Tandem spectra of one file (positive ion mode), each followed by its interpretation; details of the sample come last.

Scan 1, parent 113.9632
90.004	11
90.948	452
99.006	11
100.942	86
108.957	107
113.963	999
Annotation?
Reads as inorganic or metal-containing ion. Estimated probability 0.80. Observed at 14.8 min.

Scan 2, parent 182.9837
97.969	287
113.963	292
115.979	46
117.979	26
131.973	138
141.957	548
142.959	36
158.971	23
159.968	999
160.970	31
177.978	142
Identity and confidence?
Reads as inorganic or metal-containing ion. Estimated probability 0.80. Observed at 14.8 min.

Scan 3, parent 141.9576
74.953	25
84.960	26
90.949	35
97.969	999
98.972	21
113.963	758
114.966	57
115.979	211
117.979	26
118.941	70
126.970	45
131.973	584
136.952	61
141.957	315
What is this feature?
Reads as inorganic or metal-containing ion. Estimated probability 0.80. Observed at 14.8 min.

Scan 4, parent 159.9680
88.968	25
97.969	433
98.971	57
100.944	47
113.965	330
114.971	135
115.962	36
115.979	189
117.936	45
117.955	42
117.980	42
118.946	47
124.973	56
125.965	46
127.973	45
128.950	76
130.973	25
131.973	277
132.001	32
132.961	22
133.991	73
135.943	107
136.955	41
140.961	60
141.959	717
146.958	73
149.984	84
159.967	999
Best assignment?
Reads as inorganic or metal-containing ion. Estimated probability 0.80. Observed at 14.8 min.

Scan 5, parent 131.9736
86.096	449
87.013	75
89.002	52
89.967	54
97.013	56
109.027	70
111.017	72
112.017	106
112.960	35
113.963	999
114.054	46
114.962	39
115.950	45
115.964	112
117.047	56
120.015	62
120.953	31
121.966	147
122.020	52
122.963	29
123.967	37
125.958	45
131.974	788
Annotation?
Reads as inorganic or metal-containing ion. Estimated probability 0.80. Observed at 14.8 min.

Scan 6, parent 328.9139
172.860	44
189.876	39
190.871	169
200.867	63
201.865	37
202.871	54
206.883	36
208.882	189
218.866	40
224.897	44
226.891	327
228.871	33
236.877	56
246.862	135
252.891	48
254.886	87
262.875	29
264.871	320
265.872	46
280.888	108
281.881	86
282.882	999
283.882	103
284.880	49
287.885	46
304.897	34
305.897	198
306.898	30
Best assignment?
Reads as inorganic or metal-containing ion. Estimated probability 0.80. Observed at 14.8 min.

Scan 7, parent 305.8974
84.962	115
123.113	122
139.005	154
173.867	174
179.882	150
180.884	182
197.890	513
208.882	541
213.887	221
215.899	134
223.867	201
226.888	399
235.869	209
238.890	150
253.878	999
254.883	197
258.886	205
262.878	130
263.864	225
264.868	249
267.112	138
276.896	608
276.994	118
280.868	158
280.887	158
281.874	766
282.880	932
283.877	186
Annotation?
Reads as inorganic or metal-containing ion. Estimated probability 0.80. Observed at 14.8 min.

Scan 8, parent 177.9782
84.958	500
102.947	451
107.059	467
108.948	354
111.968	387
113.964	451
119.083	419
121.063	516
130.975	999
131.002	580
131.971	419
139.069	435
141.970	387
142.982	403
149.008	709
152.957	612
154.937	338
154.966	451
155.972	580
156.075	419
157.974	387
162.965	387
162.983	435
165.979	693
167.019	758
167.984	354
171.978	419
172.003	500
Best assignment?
Best ion formula, uncertain: C4H4NO5S+. This ion alone may not settle the call. Observed at 14.8 min.

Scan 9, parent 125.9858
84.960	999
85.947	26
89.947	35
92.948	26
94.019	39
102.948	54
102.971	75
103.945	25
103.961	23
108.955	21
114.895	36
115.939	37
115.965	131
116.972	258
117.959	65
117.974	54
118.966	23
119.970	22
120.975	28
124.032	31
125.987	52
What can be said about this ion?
Reads as inorganic or metal-containing ion. Estimated probability 0.80. Observed at 14.9 min.

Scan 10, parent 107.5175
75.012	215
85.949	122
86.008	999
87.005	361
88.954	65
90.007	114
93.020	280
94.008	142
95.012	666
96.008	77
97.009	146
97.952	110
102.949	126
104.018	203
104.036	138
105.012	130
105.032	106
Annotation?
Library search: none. Formula: undetermined. Observed at 14.9 min.

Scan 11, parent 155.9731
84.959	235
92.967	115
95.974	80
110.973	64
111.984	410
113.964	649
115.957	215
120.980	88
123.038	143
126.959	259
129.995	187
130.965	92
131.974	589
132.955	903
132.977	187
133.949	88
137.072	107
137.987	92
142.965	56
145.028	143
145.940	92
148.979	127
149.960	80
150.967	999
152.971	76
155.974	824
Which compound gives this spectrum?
Reads as inorganic or metal-containing ion. Estimated probability 0.80. Observed at 14.9 min.

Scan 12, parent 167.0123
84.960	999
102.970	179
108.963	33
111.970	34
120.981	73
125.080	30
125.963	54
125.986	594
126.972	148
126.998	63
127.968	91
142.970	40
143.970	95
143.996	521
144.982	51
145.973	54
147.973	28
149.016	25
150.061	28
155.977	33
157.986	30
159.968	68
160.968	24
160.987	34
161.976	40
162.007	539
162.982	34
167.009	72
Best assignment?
Reads as inorganic or metal-containing ion. Estimated probability 0.80. Observed at 14.9 min.

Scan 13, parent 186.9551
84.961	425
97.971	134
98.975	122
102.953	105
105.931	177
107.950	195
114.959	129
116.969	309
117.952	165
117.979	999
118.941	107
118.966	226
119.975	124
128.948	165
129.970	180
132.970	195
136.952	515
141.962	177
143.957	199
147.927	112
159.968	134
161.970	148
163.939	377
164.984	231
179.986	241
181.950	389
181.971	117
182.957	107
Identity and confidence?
Reads as inorganic or metal-containing ion. A better scan would help confirm this. Estimated probability 0.78. Observed at 14.9 min.

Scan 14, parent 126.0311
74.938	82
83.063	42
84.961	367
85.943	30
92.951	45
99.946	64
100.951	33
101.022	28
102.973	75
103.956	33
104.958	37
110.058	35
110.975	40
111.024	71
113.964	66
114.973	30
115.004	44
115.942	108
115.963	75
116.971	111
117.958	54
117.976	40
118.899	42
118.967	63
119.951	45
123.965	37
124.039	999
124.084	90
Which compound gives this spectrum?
Best ion formula, uncertain: C2H9NO3P+. Some main peaks are unassigned, so the spectrum may be mixed. Observed at 15.0 min.

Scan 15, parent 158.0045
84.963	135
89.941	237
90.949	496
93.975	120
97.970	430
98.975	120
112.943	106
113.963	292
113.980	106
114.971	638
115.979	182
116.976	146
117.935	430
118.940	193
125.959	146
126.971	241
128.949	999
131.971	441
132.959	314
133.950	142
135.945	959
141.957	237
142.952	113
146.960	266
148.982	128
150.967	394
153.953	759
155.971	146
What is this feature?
Reads as inorganic or metal-containing ion. Estimated probability 0.80. Observed at 15.0 min.

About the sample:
Species: Mus musculus
Mass spectrometer: maXis
Method: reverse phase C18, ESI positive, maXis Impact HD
Strain: C57Bl/6
Extract: ethanol-water (9:1)
Antibiotics: none
Material: feces
Time: 6 months
Treatment: normal chow diet
Data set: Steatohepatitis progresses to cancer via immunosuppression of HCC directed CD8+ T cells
